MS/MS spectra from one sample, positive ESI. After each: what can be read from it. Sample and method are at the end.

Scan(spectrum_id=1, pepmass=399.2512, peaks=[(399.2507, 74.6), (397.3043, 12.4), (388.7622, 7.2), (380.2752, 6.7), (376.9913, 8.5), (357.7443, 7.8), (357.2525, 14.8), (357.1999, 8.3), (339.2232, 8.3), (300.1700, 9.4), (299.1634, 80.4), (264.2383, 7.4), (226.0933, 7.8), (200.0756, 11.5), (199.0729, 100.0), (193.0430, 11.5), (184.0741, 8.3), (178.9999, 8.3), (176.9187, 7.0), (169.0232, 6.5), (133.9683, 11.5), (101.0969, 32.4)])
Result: [M+H]+ of C18H39O7P; probably Tri(butoxyethyl)phosphate, CCCCOCCOP(=O)(OCCOCCCC)OCCOCCCC or a near isomer. Class: Organic phosphoric acids and derivatives. RT 356 s.
Assigned peaks: m/z 399.2507 precursor | m/z 299.1634 C12H28O6P+ (loss of C6H12O) | m/z 199.0729 C6H16O5P+ | m/z 101.0969 C6H13O+
Possible structures for C18H39O7P [M+H]+ (probability): Tri(butoxyethyl)phosphate, CCCCOCCOP(=O)(OCCOCCCC)OCCOCCCC: 63% | tris[1-(2-methylpropoxy)ethyl] phosphate, CC(C)COC(C)OP(=O)(OC(C)OCC(C)C)OC(C)OCC(C)C: 7% | not listed: 30%

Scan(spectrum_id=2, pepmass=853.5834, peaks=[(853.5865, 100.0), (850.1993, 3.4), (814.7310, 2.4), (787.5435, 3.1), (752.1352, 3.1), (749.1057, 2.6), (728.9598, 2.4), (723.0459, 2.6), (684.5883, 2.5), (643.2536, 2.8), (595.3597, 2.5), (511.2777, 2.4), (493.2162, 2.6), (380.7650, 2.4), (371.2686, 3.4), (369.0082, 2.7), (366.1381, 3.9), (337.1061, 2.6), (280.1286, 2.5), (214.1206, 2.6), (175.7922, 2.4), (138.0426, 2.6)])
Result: Ion formula C42H86NaO15+; adduct and structure open. Another ion of the same compound would help confirm this. RT 356 s.

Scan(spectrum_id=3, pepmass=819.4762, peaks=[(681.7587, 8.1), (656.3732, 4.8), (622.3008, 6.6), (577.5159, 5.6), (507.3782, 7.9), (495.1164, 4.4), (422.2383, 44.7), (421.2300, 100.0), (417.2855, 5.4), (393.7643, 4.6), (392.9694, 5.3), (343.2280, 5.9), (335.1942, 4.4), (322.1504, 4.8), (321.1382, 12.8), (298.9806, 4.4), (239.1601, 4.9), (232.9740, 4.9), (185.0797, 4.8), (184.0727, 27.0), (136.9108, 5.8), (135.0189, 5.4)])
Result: Ion formula C36H78NaO14P2+; adduct and structure open. This scan alone may not settle the call. RT 356 s.
Assigned peaks: m/z 507.3782 C27H56O6P+ | m/z 135.0189 C2H9NaO3P+

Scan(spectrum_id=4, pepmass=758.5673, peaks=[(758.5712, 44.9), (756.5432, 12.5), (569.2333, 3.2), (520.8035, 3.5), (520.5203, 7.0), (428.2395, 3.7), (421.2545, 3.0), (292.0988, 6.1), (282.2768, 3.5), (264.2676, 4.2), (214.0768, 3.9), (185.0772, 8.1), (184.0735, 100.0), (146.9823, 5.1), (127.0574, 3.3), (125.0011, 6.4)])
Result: Probably PC 34:2, C42H80NO8P, as [M+H]+. RT 359 s.
Assigned peaks: m/z 758.5712 precursor | m/z 264.2676 C18H34N+ | m/z 184.0735 C5H15NO4P+ | m/z 125.0011 C2H6O4P+

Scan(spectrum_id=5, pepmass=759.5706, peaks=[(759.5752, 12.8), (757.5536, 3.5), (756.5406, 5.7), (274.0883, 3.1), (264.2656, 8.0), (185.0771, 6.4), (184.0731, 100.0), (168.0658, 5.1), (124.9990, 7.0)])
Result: Probably PC 34:2, C42H80NO8P, as [M+H]+. What was isolated is the M+1 isotope of that ion. RT 361 s.

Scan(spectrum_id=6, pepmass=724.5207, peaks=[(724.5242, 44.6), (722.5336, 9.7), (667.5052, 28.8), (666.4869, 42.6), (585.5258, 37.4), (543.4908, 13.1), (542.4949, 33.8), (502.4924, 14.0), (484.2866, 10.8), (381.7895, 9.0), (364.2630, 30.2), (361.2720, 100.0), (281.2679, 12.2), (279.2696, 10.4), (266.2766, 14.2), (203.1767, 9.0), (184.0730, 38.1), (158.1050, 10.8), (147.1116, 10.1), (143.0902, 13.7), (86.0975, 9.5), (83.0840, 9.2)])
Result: Tentative composition C39H76NNaO7P+. Another ion of the same compound would help confirm this. RT 362 s.
Assigned peaks: m/z 724.5242 precursor | m/z 502.4924 C32H65NNaO+ | m/z 279.2696 C19H35O+ | m/z 86.0975 C5H12N+

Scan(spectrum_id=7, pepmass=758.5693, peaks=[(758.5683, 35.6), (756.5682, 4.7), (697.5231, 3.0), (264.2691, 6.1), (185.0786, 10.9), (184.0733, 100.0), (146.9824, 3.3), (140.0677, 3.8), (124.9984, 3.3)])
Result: Probably PC 34:2, C42H80NO8P, as [M+H]+. This scan alone may not settle the call. RT 364 s.
Assigned peaks: m/z 758.5683 precursor | m/z 264.2691 C18H34N+ | m/z 184.0733 C5H15NO4P+

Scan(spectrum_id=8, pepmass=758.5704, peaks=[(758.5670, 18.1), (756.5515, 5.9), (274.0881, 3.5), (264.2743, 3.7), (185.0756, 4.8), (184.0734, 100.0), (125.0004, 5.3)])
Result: A weak lead: PC 34:2, C42H80NO8P, [M+H]+. RT 365 s.
Assigned peaks: m/z 758.5670 precursor | m/z 184.0734 C5H15NO4P+ | m/z 125.0004 C2H6O4P+

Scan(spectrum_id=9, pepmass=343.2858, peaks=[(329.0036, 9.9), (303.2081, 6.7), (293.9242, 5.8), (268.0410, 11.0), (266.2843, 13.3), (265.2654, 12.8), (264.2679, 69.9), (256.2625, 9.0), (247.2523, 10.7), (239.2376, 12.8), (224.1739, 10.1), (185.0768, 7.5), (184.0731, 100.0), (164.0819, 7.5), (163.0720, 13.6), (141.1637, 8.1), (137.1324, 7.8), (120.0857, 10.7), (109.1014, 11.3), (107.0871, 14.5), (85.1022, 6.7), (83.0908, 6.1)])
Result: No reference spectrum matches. Formula candidates: C21H35N4+ 0.10. Fragments with one fitting formula: 141.1637 C10H21+, 137.1324 C10H17+, 109.1014 C8H13+, 85.1022 C6H13+. RT 366 s.

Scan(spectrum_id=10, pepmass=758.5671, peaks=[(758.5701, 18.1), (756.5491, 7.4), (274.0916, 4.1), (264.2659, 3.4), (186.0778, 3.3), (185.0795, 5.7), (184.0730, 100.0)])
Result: C42H81NO8P+; most likely C42H80NO8P as [M+H]+. No structure assigned. Class: Glycerophospholipids. RT 369 s.
Assigned peaks: m/z 758.5701 precursor | m/z 185.0795 C9H13O4+ | m/z 184.0730 C5H15NO4P+

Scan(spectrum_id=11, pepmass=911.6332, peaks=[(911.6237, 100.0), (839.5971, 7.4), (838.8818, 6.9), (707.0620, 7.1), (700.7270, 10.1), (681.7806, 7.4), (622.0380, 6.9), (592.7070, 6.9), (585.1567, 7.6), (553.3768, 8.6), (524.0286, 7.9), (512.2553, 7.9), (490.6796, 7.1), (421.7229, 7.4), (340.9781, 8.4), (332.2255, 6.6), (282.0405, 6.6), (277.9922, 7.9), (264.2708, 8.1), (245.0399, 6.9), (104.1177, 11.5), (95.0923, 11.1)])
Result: Tentative composition C45H92NaO16+. Another ion of the same compound would help confirm this. RT 369 s.

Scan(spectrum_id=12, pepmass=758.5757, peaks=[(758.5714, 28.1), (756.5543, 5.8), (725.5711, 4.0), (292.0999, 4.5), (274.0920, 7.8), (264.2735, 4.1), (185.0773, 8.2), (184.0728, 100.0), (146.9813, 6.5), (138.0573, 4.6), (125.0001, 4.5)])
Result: Probably PC 34:2, C42H80NO8P, as [M+H]+. RT 371 s.
Assigned peaks: m/z 758.5714 precursor | m/z 184.0728 C5H15NO4P+ | m/z 125.0001 C2H6O4P+

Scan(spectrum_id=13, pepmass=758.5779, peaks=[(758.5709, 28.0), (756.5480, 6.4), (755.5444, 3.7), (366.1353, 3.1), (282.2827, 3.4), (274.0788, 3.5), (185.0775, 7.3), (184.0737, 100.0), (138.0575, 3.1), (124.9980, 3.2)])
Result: C42H81NO8P+; most likely C42H80NO8P as [M+H]+. No structure assigned. RT 372 s.
Assigned peaks: m/z 758.5709 precursor | m/z 184.0737 C5H15NO4P+

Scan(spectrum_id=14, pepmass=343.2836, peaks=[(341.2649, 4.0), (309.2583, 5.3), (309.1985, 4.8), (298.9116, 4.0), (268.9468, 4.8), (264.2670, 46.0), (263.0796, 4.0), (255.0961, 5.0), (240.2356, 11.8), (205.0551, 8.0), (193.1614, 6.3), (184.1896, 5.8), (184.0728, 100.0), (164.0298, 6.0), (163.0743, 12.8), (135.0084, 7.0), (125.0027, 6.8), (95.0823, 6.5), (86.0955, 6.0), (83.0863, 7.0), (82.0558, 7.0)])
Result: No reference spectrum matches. No confident formula. Fragments with one fitting formula: 86.0955 C5H12N+, 83.0863 C6H11+. RT 378 s.

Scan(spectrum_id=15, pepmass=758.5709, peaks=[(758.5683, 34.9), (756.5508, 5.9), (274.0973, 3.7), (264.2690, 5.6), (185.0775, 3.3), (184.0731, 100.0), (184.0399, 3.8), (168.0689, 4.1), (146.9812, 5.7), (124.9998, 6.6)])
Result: A weak lead: PC 34:2, C42H80NO8P, [M+H]+. RT 380 s.
Assigned peaks: m/z 758.5683 precursor | m/z 264.2690 C18H34N+ | m/z 184.0731 C5H15NO4P+ | m/z 124.9998 C2H6O4P+

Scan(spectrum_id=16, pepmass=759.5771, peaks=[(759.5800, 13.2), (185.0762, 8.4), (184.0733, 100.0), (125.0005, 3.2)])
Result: Probably PC 34:2, C42H80NO8P, as [M+H]+. What was isolated is the M+1 isotope of that ion. RT 381 s.

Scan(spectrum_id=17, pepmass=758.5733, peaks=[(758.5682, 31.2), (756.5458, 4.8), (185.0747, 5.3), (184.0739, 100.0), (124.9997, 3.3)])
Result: A weak lead: PC 34:2, C42H80NO8P, [M+H]+. RT 387 s.
Assigned peaks: m/z 758.5682 precursor | m/z 184.0739 C5H15NO4P+

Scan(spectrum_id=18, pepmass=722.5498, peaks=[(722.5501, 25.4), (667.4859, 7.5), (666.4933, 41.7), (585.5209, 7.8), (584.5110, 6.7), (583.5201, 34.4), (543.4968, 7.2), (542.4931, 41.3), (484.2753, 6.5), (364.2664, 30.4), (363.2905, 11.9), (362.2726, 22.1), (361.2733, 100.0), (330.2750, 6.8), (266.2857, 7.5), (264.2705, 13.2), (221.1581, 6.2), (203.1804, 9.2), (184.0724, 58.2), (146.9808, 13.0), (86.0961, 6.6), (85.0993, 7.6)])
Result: Probably PC O-34:4, C42H78NO7P, as [M+H-H2O]+. RT 389 s.
Assigned peaks: m/z 722.5501 precursor | m/z 583.5201 C36H72O3P+ (loss of C6H5NO3) | m/z 542.4931 C36H64NO2+ (loss of C6H13O4P) | m/z 364.2664 C25H34NO+ | m/z 363.2905 C23H39O3+ | m/z 361.2733 C23H37O3+ | m/z 266.2857 C18H36N+ | m/z 264.2705 C18H34N+ | m/z 203.1804 C15H23+ | m/z 184.0724 C5H15NO4P+ | m/z 86.0961 C5H12N+

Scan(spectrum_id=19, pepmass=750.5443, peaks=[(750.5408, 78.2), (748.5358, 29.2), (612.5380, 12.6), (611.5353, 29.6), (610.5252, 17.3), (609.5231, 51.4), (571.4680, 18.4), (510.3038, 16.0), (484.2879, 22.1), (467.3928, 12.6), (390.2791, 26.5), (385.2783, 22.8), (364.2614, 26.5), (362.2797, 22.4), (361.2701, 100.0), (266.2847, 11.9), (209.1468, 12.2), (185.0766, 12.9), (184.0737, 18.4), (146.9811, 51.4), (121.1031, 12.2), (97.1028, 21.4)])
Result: Ion formula C43H77NO7P+; adduct and structure open. RT 390 s.

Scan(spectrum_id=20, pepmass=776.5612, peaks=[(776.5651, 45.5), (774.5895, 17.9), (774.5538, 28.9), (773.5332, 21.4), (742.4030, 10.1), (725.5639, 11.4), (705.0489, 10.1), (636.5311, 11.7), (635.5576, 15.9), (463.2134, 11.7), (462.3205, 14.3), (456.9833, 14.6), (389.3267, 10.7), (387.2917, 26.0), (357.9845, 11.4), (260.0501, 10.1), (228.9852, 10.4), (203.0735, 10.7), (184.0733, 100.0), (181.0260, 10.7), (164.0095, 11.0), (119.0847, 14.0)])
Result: Tentative composition C45H79NO7P+. RT 395 s.

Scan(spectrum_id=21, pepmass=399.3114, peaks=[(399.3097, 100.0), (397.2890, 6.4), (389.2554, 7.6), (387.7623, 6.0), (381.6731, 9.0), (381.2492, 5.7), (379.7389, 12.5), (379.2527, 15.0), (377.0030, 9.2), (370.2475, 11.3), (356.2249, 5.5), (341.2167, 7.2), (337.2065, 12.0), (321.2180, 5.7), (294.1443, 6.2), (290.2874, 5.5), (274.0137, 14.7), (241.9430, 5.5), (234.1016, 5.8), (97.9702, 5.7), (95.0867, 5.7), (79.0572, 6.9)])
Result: Tentative composition C21H44NaO5+. Another ion of the same compound would help confirm this. RT 395 s.

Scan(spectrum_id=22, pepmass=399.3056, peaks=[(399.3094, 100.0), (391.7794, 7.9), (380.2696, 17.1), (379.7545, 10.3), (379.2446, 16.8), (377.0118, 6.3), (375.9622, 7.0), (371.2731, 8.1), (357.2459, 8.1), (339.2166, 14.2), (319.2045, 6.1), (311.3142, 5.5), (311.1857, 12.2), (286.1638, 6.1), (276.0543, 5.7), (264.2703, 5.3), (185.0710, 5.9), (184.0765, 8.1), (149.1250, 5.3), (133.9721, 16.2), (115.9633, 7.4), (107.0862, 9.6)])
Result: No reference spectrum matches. No confident formula. Neutral losses: C2H4 to 371.2731. Fragments with one fitting formula: 107.0862 C8H11+. RT 395 s.

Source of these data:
Mass spectrometer: impact
Study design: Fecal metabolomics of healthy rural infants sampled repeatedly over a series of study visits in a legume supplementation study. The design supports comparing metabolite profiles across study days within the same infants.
Run type: blank
Method: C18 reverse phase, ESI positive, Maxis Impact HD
Dataset: Malawi Legume Study
Accession: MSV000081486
